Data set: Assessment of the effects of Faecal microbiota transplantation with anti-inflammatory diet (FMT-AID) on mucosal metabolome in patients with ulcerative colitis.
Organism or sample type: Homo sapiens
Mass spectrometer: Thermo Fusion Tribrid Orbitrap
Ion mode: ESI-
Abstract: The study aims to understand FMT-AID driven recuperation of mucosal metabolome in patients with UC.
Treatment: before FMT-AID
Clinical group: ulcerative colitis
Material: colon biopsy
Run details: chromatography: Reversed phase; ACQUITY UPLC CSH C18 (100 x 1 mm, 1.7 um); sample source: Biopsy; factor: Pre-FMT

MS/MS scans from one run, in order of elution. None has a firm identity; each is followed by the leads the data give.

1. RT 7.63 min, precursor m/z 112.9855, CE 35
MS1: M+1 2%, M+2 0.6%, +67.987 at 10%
68.9955(100) CF3- (loss of CO2)
84.9904(7) CF3O- (loss of CO)
Annotation: [M-H]- of C2HF3O2, probably Trifluoroacetic acid, O=C(O)C(F)(F)F. Class: Carboxylic acids and derivatives.
Candidates for C2HF3O2 [M-H]-, with the chance of each: Trifluoroacetic acid, O=C(O)C(F)(F)F: 81% | something else: 19%

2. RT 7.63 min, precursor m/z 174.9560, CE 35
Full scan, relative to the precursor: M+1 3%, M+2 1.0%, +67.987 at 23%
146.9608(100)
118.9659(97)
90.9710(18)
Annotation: Probably not a sample metabolite as such: calcium adduct ion, CaC3H3O6-.

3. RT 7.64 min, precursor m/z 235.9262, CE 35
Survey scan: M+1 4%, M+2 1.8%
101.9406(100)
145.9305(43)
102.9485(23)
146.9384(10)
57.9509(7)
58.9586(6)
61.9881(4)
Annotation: Likely inorganic or metal-containing ion.

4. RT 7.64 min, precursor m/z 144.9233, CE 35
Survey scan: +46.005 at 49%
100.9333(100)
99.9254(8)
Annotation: Likely inorganic or metal-containing ion.

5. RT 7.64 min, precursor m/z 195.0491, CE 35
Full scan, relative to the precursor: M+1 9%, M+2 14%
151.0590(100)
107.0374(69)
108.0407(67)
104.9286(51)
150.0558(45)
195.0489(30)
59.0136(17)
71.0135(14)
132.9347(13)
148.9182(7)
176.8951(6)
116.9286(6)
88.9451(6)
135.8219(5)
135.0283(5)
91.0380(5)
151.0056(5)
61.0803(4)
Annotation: Composition C9H8NO4-; not identified further. The selected precursor is its M+1 isotope peak.

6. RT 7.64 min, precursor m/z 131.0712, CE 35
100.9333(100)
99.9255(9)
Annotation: Likely inorganic or metal-containing ion. The spectrum may be mixed.

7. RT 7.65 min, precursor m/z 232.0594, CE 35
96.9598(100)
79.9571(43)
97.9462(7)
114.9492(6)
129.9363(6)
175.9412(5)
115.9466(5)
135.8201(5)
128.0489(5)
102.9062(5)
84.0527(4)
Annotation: Likely inorganic or metal-containing ion.

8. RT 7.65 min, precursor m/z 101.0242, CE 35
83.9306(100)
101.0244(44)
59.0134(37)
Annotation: Composition C4H5O3-; not identified further. May be an in-source fragment. The spectrum may be mixed.

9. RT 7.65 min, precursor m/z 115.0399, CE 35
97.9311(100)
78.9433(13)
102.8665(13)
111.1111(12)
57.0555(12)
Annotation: Composition C5H7O3-; not identified further. This scan alone may not settle the call. Some main peaks are unassigned, so the spectrum may be mixed. The spectrum may be mixed.

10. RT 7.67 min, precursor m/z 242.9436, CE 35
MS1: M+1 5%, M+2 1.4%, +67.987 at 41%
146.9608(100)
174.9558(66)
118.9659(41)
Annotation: Likely inorganic or metal-containing ion.

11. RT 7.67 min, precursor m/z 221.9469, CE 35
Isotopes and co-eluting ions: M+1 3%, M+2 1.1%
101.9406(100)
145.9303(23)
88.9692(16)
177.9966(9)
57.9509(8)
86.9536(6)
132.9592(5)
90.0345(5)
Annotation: Likely inorganic or metal-containing ion.

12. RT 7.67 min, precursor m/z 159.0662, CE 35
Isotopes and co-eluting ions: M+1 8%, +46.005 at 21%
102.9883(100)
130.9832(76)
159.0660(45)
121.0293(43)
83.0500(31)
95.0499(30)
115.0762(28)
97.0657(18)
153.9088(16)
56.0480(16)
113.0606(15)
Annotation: Tentative composition C7H11O4-.

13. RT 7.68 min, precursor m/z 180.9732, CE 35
112.9852(100) C2F3O2- (loss of CHNaO2)
92.9935(55)
136.9833(52) C2HF3NaO2- (loss of CO2)
92.9199(11)
136.0399(9)
136.8719(6)
115.0056(5)
104.1004(5)
Annotation: Tentatively Trifluoroacetic acid, O=C(O)C(F)(F)F (C2HF3O2, [M-H+HCOONa]-). Another ion of the same compound would help confirm this. The spectrum may be mixed.

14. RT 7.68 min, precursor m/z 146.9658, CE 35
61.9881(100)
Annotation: Likely inorganic or metal-containing ion. This scan alone may not settle the call. The spectrum may be mixed.

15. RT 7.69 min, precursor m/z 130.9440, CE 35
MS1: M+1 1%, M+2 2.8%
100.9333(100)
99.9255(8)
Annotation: Likely inorganic or metal-containing ion.
